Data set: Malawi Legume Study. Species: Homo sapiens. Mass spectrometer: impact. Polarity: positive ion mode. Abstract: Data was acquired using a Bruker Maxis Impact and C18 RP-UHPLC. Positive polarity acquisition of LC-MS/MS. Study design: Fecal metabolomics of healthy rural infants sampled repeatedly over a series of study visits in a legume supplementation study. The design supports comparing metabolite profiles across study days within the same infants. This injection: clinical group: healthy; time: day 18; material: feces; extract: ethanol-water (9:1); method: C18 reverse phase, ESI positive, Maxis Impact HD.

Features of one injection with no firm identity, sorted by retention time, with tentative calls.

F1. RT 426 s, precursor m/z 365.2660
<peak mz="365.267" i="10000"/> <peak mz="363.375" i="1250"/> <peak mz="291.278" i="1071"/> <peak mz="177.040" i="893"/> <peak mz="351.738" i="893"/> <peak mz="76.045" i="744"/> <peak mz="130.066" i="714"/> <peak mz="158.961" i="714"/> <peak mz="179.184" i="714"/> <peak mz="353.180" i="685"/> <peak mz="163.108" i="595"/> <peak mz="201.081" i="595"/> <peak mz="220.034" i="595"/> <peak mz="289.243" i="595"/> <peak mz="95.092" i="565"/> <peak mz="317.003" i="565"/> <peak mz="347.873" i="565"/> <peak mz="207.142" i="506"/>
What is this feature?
Best ion formula, uncertain: C22H37O4+. A better scan would help confirm this.

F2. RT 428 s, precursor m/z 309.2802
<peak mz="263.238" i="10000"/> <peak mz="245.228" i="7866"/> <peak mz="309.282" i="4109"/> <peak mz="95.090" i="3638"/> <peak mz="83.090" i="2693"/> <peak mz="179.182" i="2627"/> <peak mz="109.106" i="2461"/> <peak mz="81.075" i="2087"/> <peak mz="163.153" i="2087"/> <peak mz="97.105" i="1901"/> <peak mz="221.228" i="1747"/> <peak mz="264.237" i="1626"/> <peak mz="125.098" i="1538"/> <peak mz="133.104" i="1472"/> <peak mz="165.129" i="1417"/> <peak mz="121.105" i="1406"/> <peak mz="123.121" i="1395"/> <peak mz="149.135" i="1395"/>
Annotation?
Composition C20H37O2+; not identified further. A better scan would help confirm this. Much of the strong signal is not assigned to this ion.

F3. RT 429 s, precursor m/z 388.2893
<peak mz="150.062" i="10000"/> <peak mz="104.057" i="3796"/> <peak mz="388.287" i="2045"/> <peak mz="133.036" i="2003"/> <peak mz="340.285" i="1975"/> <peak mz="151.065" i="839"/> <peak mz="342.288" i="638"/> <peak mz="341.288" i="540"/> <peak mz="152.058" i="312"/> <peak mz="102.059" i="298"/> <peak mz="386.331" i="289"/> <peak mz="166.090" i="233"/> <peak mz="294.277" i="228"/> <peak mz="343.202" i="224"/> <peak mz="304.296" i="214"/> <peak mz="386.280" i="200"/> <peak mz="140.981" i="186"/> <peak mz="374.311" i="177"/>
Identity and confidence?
Composition C21H42NO3S+; not identified further. A better scan would help confirm this. Much of the strong signal is not assigned to this ion.

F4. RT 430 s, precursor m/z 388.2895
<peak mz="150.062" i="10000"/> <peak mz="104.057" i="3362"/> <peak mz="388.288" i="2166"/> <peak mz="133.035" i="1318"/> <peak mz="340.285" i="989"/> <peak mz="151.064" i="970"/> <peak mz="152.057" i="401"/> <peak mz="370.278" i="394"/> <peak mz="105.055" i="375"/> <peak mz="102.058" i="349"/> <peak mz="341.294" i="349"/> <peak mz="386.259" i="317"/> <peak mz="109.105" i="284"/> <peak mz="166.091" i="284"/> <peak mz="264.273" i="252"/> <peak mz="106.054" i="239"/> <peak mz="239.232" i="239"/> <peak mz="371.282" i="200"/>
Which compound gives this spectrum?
Composition C21H42NO3S+; not identified further. A better scan would help confirm this. Much of the strong signal is not assigned to this ion.

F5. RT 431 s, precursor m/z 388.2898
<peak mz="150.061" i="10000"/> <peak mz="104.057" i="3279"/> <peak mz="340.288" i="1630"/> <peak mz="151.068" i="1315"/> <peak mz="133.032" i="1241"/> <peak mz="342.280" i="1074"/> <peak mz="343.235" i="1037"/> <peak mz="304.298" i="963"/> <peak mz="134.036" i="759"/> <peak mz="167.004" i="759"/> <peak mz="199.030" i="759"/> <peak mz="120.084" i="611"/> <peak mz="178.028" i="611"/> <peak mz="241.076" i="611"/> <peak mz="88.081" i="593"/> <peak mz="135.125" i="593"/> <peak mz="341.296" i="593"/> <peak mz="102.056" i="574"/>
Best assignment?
Composition C21H42NO3S+; not identified further. Much of the strong signal is not assigned to this ion.

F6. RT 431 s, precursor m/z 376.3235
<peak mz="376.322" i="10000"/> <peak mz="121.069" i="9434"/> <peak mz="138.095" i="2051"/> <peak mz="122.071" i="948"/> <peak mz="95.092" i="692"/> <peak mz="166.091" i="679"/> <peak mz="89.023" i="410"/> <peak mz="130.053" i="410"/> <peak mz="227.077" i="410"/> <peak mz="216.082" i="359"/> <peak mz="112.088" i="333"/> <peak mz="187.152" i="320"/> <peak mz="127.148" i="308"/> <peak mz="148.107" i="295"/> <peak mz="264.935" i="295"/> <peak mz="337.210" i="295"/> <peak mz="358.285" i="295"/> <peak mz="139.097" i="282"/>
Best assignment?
Best ion formula, uncertain: C24H42NO2+.

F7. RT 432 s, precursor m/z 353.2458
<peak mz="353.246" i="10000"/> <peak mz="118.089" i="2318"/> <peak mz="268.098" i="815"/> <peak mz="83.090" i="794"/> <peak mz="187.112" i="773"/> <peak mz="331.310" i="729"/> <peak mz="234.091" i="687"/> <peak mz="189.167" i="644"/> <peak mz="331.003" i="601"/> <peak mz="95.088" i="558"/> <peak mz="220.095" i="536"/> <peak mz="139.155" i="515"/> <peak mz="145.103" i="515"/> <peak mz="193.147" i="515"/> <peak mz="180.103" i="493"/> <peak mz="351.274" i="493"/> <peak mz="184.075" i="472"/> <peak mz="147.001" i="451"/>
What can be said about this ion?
Composition C22H34NaO2+; not identified further. Another ion of the same compound would help confirm this.

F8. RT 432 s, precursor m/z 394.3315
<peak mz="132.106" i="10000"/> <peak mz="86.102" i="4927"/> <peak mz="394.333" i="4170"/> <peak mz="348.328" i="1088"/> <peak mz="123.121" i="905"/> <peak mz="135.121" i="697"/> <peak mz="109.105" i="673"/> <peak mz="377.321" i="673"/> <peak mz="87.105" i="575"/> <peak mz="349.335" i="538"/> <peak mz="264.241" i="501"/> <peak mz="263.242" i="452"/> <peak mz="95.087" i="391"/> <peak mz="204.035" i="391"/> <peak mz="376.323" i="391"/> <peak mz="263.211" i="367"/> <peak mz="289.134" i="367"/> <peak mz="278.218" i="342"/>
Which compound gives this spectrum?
Ion C24H44NO3+, likely [M+H]+ of C24H43NO3; structure open. Much of the strong signal is not assigned to this ion.

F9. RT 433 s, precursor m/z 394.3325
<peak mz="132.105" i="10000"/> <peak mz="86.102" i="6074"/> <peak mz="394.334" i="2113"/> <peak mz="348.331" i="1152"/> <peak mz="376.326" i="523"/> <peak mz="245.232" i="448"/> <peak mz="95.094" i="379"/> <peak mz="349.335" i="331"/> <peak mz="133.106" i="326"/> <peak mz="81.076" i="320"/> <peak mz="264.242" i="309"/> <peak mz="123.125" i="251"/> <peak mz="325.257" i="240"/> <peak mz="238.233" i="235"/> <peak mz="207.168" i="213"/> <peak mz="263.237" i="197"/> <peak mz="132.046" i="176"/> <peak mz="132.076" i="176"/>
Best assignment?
Composition C24H44NO3+; not identified further. A better scan would help confirm this. Much of the strong signal is not assigned to this ion.

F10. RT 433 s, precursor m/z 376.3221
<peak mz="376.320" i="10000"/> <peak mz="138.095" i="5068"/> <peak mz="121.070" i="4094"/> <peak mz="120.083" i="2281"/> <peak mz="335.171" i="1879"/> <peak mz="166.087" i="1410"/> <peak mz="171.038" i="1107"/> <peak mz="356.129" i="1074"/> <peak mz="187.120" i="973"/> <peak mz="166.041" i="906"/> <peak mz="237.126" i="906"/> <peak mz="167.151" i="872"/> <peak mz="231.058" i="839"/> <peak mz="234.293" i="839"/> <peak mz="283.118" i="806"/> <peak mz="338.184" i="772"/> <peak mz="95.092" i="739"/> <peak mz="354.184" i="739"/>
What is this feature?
Ion C24H42NO2+, likely [M+H]+ of C24H41NO2; structure open.

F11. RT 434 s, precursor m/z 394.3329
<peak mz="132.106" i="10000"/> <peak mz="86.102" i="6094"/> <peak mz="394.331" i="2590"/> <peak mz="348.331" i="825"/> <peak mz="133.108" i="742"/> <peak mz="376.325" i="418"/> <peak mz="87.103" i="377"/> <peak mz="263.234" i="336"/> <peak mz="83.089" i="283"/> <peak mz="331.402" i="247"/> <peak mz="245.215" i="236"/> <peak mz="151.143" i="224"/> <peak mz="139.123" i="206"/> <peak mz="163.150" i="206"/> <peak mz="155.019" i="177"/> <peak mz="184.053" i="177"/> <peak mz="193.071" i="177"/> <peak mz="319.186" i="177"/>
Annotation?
Composition C24H44NO3+; not identified further. A better scan would help confirm this. Much of the strong signal is not assigned to this ion.

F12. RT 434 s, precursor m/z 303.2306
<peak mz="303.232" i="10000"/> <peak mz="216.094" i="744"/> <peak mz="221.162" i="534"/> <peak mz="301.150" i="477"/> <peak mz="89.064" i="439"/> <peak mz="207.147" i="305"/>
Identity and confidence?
Best ion formula, uncertain: C20H31O2+. A better scan would help confirm this.

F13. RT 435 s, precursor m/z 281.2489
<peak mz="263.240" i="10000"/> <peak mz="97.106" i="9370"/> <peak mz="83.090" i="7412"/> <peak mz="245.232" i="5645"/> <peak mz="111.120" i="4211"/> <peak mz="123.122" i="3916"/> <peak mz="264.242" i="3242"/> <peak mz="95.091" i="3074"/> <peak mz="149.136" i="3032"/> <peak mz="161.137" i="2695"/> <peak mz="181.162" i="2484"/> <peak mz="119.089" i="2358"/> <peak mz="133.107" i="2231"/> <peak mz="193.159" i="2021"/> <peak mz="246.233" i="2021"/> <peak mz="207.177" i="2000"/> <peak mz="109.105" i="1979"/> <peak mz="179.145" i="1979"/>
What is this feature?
Composition C18H33O2+; not identified further. A better scan would help confirm this. Much of the strong signal is not assigned to this ion.

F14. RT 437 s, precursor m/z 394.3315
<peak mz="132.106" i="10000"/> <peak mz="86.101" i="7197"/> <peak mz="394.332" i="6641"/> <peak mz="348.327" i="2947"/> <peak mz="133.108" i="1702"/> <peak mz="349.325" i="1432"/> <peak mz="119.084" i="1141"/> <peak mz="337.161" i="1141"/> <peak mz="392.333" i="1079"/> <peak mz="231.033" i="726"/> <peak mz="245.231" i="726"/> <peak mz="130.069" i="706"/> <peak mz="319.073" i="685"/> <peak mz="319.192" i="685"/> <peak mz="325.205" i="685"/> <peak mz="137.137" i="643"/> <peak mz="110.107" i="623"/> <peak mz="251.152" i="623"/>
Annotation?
Composition C24H44NO3+; not identified further. Much of the strong signal is not assigned to this ion.

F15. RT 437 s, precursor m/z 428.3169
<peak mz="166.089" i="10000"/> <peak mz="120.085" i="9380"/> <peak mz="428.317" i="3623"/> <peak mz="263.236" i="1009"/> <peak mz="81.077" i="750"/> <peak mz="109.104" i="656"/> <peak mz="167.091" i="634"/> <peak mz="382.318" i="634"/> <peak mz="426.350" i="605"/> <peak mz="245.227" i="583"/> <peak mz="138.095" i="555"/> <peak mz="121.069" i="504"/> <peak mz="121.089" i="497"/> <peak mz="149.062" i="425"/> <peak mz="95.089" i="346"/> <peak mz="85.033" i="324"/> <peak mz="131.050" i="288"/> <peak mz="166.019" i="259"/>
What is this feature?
Best ion formula, uncertain: C25H43NNaO3+. Another ion of the same compound would help confirm this. Much of the strong signal is not assigned to this ion.
